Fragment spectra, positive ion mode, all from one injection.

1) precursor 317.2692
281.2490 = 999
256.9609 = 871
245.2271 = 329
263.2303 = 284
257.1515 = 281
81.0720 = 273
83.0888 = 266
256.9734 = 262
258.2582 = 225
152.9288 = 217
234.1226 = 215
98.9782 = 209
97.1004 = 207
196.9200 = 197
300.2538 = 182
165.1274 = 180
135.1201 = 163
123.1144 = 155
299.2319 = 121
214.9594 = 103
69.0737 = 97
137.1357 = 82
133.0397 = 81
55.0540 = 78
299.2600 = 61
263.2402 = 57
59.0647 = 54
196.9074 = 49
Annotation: [M+H]+ of C18H36O4; a weak lead is 9,10-Dihydroxystearic acid, CCCCCCCCC(O)C(O)CCCCCCCC(=O)O or something close to it. Retention time: 2.8 min.

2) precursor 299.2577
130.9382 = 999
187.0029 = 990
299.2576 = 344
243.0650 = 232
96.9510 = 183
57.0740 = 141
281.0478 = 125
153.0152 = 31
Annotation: Ion formula probably C18H35O3+. Another ion of the same compound would help confirm this. Much of the strong signal is not assigned to this ion. Retention time: 2.8 min.

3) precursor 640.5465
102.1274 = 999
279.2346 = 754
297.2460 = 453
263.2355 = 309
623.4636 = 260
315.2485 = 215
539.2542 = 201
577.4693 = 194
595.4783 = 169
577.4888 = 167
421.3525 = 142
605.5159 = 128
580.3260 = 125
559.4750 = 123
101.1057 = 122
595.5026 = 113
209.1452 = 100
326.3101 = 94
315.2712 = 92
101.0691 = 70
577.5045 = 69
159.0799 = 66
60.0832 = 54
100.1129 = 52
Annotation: Small ions: 102.1274 C6H16N+, 100.1129 C6H14N+. Retention time: 2.9 min.

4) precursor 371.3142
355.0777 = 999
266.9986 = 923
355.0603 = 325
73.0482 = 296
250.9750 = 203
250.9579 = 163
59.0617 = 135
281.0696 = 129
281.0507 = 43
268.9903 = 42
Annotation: Likely siloxane background ion. (p = 0.95). Retention time: 2.9 min.

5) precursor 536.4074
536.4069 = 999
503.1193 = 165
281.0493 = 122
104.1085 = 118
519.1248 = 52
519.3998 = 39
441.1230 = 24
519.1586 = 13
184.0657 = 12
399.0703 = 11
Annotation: Ion formula probably C28H59NO6P+. Retention time: 2.9 min.

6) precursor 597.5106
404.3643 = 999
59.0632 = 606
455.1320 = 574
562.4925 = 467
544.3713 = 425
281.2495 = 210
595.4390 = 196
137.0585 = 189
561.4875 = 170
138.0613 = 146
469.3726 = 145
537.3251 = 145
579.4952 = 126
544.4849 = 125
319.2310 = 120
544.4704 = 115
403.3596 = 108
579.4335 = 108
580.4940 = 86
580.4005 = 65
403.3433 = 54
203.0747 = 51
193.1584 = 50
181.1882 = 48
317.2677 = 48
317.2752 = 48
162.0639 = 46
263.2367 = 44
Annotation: The ion is C36H69O6+. Another ion of the same compound would help confirm this. Retention time: 2.9 min.

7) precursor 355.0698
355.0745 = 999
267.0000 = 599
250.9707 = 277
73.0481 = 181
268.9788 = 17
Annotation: Likely siloxane background ion. (p = 0.95). Retention time: 3.0 min.

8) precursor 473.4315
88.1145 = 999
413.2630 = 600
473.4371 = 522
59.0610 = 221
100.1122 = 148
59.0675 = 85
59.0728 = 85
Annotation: Small ions: 100.1122 C6H14N+, 59.0610 C2H7N2+. Retention time: 3.0 min.

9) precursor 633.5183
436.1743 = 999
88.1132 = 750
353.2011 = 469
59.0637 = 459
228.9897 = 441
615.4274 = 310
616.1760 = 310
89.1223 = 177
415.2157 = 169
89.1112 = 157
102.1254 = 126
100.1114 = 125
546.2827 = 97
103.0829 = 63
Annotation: Ion formula probably C38H69N2O5+. Another ion of the same compound would help confirm this. Retention time: 3.0 min.

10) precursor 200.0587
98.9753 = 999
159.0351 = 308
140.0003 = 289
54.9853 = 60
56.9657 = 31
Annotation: Reads as calcium adduct ion (CaC7H14NO3+). (p = 0.58). Retention time: 3.1 min.

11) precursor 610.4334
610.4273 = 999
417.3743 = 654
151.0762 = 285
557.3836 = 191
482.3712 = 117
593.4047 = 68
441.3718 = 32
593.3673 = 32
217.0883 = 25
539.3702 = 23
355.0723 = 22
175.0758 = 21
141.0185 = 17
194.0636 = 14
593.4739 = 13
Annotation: Mass differences fit NH3 to 593.4047. Candidate ion formulas, none certain: C34H60NO8+, score 0.81. If right, neutral C34H56O8, [M+NH4]+. Under C34H60NO8+: fragments: 593.4047 C34H57O8+, 557.3836 C34H53O6+, 482.3712 C24H52NO8+, 441.3718 C30H49O2+, 417.3743 C28H49O2+, 151.0762 C9H11O2+. Retention time: 3.1 min.

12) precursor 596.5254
561.4902 = 999 = C36H65O4+ (H2O + NH3 lost)
579.4937 = 312
543.4769 = 242 = C36H63O3+ (2 H2O + NH3 lost)
596.5209 = 127 = C36H70NO5+ precursor
403.3595 = 88
417.3794 = 75
525.4673 = 71 = C36H61O2+ (H9NO3 lost)
560.4850 = 62
578.4829 = 59
321.2794 = 38
515.4527 = 32
279.2318 = 29
Annotation: Ion formula probably C36H70NO5+. (p = 0.76). Retention time: 3.1 min.

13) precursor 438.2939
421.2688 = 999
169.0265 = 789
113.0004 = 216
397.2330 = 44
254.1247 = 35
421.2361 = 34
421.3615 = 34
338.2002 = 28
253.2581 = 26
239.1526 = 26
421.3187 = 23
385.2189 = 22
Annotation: Mass differences fit NH3 to 421.2688. Candidate ion formulas, none certain: C21H41N3NaO5+, score 0.38. Retention time: 3.2 min.

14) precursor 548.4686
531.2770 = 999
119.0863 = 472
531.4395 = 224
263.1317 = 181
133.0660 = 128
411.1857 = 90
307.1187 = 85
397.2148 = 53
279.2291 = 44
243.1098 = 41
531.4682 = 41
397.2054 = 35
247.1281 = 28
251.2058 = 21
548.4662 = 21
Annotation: Mass differences fit NH3 to 531.4395. Small ions: 119.0863 C9H11+. Retention time: 3.4 min.

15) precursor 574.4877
557.4595 = 999 = C36H61O4+ (NH3 lost)
279.2359 = 249
539.4530 = 246
277.2150 = 226
473.3635 = 81 = C30H49O4+
521.4410 = 68 = C36H57O2+ (2 H2O + NH3 lost)
319.2635 = 67 = C21H35O2+
455.3667 = 64
433.3403 = 62
556.4460 = 59
335.2326 = 55
469.3646 = 49
460.3573 = 48
303.2280 = 39
243.2110 = 35
135.1117 = 35
235.1676 = 34
221.1521 = 33
149.1344 = 27
119.0858 = 24
261.2240 = 24
184.1485 = 20
Annotation: The ion is C36H64NO4+. A better scan would help confirm this. (p = 0.97). Retention time: 3.5 min.
Ranked candidates for C36H60O4 [M+NH4]+: CCC=CCC=CCC=CCCCCCCCC(=O)OOC(=O)CCCCCCCC=CCC=CCCCCC: 0.06; CCC=CCC=CCC=CCCCCCCCC(=O)OC(CCCCCCC=CCC=CCCCCC)C(=O)O: 0.04; C=CCCCCC1C=CC(CCCCCCCC(=O)O)C(C=CCCCCCCCC(=O)O)C1CCCCC=C: 0.03; none of these: 0.87

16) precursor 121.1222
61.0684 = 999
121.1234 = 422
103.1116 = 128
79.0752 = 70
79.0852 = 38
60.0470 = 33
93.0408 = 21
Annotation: Ion formula probably C6H17O2+. Much of the strong signal is not assigned to this ion. Retention time: 3.5 min.

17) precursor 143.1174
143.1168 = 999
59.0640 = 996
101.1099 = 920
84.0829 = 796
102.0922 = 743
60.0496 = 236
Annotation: Ion formula probably C7H15N2O+. This spectrum alone may not be enough to confirm it. Retention time: 3.6 min.

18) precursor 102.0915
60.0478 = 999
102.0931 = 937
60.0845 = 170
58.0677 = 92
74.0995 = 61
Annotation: Ion formula probably C5H12NO+. Retention time: 3.7 min.

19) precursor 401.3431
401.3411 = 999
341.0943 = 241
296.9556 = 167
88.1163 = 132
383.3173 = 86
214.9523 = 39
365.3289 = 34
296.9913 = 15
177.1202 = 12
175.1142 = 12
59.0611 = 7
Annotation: The ion is C27H45O2+. A better scan would help confirm this. Retention time: 3.7 min.

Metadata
Run details: method: positive ion mode; run type: pooled QC
Data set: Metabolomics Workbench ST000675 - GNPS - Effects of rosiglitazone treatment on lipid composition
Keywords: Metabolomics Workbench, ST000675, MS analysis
